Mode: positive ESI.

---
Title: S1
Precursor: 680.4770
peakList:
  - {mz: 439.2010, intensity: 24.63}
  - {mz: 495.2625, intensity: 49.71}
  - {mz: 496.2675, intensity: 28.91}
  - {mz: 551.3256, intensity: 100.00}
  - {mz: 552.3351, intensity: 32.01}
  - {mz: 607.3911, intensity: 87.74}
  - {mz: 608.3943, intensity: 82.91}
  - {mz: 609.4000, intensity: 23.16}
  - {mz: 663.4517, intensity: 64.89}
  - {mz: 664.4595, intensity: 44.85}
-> [M+NH4]+ of C42H63O4P, probably Tris(2,4-di-tert-butylphenyl)phosphate, CC(C)(C)c1ccc(OP(=O)(Oc2ccc(C(C)(C)C)cc2C(C)(C)C)Oc2ccc(C(C)(C)C)cc2C(C)(C)C)c(C(C)(C)C)c1. A better scan would help confirm this. Confidence 0.71. Retention time: 10.5 min.
Peaks:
  664.4595 C42H65O4P+•
  663.4517 C42H64O4P+
  608.3943 C38H57O4P+•
  607.3911 C38H56O4P+
  552.3351 C34H49O4P+•
  551.3256 C34H48O4P+
  495.2625 C30H40O4P+
  439.2010 C26H32O4P+
Candidates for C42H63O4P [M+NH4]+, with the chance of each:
  Tris(2,4-di-tert-butylphenyl)phosphate, CC(C)(C)c1ccc(OP(=O)(Oc2ccc(C(C)(C)C)cc2C(C)(C)C)Oc2ccc(C(C)(C)C)cc2C(C)(C)C)c(C(C)(C)C)c1 71%
  something else 29%

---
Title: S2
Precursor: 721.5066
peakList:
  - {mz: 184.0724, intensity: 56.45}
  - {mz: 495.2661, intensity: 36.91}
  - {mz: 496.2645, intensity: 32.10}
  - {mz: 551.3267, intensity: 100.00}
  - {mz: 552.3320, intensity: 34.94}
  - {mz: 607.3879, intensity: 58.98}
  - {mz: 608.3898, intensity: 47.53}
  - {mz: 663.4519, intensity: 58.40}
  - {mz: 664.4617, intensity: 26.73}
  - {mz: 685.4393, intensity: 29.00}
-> Tentative composition C44H70N2O4P+. This ion alone may not settle the call. Confidence 0.81. Retention time: 10.5 min.
Peaks:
  664.4617 C42H65O4P+•
  663.4519 C42H64O4P+
  607.3879 C38H56O4P+
  551.3267 C34H48O4P+
  495.2661 C30H40O4P+

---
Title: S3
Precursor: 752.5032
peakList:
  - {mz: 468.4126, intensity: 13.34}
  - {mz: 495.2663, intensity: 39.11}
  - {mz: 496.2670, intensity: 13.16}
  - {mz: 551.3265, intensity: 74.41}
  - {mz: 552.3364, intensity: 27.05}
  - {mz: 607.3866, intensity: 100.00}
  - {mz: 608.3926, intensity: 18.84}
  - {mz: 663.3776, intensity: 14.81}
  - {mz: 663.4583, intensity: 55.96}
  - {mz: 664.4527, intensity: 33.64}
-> No annotation. Retention time: 10.7 min.

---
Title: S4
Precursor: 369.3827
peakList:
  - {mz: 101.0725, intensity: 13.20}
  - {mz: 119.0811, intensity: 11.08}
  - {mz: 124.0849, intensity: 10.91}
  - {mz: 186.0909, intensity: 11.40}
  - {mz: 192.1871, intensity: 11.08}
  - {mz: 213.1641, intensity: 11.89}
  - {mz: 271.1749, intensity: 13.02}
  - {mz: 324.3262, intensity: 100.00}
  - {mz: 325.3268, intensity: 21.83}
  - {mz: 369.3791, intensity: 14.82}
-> Neutral losses: C2H7N to 324.3262. Small ions: 119.0811 C4H11N2O2+. Retention time: 11.5 min.

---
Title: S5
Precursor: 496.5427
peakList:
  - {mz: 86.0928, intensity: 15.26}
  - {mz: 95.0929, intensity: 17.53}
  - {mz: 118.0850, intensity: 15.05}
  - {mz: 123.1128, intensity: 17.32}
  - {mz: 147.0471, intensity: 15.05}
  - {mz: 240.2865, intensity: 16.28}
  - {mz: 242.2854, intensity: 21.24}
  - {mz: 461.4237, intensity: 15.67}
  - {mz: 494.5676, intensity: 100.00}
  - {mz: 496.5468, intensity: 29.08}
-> Unknown. Retention time: 12.2 min.

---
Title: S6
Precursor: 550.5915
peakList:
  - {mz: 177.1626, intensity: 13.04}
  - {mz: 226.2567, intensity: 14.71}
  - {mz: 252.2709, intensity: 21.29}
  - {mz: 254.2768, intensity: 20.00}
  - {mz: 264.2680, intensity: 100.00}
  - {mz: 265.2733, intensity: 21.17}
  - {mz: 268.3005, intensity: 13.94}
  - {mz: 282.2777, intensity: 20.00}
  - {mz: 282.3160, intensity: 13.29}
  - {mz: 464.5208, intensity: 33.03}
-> Tentative composition C37H76NO+. Confidence 0.57. Retention time: 12.2 min.
Peaks:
  464.5208 C32H66N+
  282.3160 C19H40N+
  282.2777 C18H36NO+
  268.3005 C18H38N+
  264.2680 C18H34N+
  177.1626 C13H21+

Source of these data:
Source given for the study: Pseudomonas aeruginosa group
Acquired on: maXis
Material: sputum culture in artificial CF medium
Setting: pH 6
Title: WinCF pH Experiments
Repository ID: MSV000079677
